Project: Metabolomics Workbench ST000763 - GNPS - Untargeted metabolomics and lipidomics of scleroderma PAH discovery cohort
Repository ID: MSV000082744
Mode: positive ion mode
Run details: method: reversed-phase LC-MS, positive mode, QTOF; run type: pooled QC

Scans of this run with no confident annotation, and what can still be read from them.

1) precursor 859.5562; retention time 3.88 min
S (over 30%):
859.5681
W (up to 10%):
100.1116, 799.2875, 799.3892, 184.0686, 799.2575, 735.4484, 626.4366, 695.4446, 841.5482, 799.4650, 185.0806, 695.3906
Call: Neutral losses: H2O to 841.5482. Fragments with one fitting formula: 100.1116 C6H14N+.

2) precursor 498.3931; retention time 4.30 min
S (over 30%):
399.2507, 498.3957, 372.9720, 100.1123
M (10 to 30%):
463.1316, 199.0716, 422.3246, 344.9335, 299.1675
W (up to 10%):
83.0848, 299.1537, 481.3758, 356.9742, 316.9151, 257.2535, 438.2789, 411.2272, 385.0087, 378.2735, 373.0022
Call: Fragments with one fitting formula: 100.1123 C6H14N+, 83.0848 C6H11+.

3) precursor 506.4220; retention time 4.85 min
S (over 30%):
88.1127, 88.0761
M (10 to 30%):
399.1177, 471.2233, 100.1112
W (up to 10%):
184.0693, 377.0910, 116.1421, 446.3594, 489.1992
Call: Candidate ion formulas, none certain: C31H56NO4+ (45% of fragment height). Fragments with one fitting formula: 100.1112 C6H14N+, 88.1127 C5H14N+, 88.0761 C4H10NO+.
